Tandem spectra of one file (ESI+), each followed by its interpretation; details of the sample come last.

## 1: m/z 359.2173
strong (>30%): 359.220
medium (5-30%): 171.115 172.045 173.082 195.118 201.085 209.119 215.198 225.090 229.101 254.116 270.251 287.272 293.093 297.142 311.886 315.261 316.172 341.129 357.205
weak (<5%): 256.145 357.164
Best ion formula, uncertain: C20H32NaO4+. A better scan would help confirm this. tR 5.1 min.

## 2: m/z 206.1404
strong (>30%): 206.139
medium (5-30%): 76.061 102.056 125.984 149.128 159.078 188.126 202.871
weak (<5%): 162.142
The ion is C9H20NO4+. A better scan would help confirm this. tR 5.1 min.

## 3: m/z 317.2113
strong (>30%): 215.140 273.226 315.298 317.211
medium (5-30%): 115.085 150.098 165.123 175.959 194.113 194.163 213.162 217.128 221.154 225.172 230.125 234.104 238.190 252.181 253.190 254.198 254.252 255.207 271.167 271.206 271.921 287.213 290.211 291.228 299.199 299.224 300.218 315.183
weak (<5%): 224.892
Best ion formula, uncertain: C20H29O3+. Much of the strong signal is not assigned to this ion. tR 5.1 min.

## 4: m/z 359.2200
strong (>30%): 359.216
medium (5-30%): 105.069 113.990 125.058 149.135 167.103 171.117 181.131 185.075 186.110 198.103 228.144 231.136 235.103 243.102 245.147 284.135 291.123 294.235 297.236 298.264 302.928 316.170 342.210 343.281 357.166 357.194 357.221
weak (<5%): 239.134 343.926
Best ion formula, uncertain: C20H32NaO4+. A better scan would help confirm this. tR 5.1 min.

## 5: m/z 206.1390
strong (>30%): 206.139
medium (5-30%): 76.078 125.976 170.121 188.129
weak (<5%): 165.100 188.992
The ion is C9H20NO4+. A better scan would help confirm this. tR 5.2 min.

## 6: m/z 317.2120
strong (>30%): 271.205 [C19H27O+ (CH2O2 lost)] 317.211 [precursor]
medium (5-30%): 272.208
weak (<5%): 115.116 123.116 127.111 [C8H15O+ (C12H14O2 lost)] 131.084 [C10H11+ (C10H18O3 lost)] 145.102 154.081 171.118 173.104 173.133 [C13H17+ (C7H12O3 lost)] 179.099 185.133 187.148 197.133 [C15H17+ (C5H12O3 lost)] 199.149 [C15H19+ (C5H10O3 lost)] 201.162 [C15H21+ (C5H8O3 lost)] 208.112 213.122 215.144 [C15H19O+ (C5H10O2 lost)] 227.186 229.165 243.137 [C16H19O2+ (C4H10O lost)] 243.213 [C18H27+ (C2H2O3 lost)] 244.140 253.167 253.203 256.189 257.183 261.159 263.158 273.217 289.165 299.198 [C20H27O2+ (H2O lost)] 301.216
Likely formula C20H28O3 ([M+H]+, ion C20H29O3+). (p = 0.81). tR 5.2 min.

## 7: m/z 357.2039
strong (>30%): 339.191 [C20H28NaO3+ (H2O lost)] 357.205 [precursor]
medium (5-30%): 317.219 340.204 355.222
weak (<5%): 76.074 149.938 194.129 243.208 244.218 253.060 256.186 269.190 274.223 274.284 294.214 295.201 320.220 321.241 339.246 340.720 341.187 355.264
Likely formula C20H30O4 ([M+Na]+, ion C20H30NaO4+). (p = 0.78). tR 5.2 min.

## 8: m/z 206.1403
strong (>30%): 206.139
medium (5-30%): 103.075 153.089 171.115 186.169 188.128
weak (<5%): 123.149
Best ion formula, uncertain: C9H20NO4+. A better scan would help confirm this. tR 5.2 min.

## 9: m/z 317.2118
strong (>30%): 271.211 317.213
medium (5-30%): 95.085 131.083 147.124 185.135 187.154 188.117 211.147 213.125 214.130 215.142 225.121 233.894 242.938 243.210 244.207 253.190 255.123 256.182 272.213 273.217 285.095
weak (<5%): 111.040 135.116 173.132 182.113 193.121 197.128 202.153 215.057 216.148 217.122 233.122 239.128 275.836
Best ion formula, uncertain: C20H29O3+. tR 5.2 min.

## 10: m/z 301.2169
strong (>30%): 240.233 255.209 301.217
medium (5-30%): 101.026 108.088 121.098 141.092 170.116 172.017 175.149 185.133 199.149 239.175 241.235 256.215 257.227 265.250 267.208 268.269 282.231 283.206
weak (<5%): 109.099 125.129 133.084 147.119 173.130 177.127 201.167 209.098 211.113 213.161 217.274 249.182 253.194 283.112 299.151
Likely formula C20H28O2 ([M+H]+, ion C20H29O2+). tR 5.2 min.

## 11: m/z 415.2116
strong (>30%): 119.086 [C9H11+]
medium (5-30%): 120.090 135.078 147.064 [C6H11O4+] 281.137 [C15H21O5+ (C9H10O lost)] 375.219 415.211 [precursor]
weak (<5%): 81.031 91.056 91.072 97.064 107.066 113.058 119.117 121.083 129.057 141.095 161.095 187.124 221.144 228.134 233.075 249.196 257.192 307.266 310.273 324.266 327.181 346.245 359.190 359.210 379.185 381.196 396.294 401.212 413.345
Likely formula C24H30O6 ([M+H]+, ion C24H31O6+). (p = 0.83). tR 5.3 min.

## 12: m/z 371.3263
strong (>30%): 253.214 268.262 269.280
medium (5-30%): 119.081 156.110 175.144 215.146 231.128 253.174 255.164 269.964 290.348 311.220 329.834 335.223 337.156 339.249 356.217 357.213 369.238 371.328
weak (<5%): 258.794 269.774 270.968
The ion is C21H43N2O3+. A better scan would help confirm this. tR 5.3 min.

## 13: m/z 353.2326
strong (>30%): 167.107 [C10H15O2+ (C10H18O3 lost)] 351.299
medium (5-30%): 104.046 133.086 169.095 183.116 [C14H15+ (C6H18O5 lost)] 213.167 241.885 261.225 271.207 [C19H27O+ (CH6O4 lost)] 273.215 280.263 287.203 [C19H27O2+ (CH6O3 lost)] 288.210 291.225 292.245 299.203 [C20H27O2+ (3 H2O lost)] 301.215 302.218 307.226 [C19H31O3+ (CH2O2 lost)] 312.131 317.208 [C20H29O3+ (2 H2O lost)] 319.221 320.230 332.313 333.218 351.335
weak (<5%): 289.222 289.266 295.070 310.738
Best ion formula, uncertain: C20H33O5+. (p = 0.84). tR 5.3 min.

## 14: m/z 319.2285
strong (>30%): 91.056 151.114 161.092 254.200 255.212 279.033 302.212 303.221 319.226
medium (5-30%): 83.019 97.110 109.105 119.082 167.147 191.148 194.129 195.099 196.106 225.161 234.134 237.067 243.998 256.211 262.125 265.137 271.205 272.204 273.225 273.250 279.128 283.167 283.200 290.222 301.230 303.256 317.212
Best ion formula, uncertain: C20H31O3+. Much of the strong signal is not assigned to this ion. tR 5.3 min.

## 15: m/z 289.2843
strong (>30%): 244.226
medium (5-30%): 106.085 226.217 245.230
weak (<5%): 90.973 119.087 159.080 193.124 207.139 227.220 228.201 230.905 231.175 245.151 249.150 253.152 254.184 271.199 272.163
Precursor loses C2H7N to 244.226. Low-mass fragments fit 106.085 C4H12NO2+. Tentative formulas, best first: C16H37N2O2+, score 0.26. tR 5.3 min.

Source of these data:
Sample origin: Homo sapiens
MS platform: maXis
Study design: Skin swab extracts from human subjects, including lesions, were analysed by LC-MS/MS for untargeted metabolomics. Swabs were arranged on two plates, with blanks, pooled QCs, saline and lotion controls.
Preparation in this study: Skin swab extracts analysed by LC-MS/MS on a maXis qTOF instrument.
Material: skin swab extract
Project: skin swabs
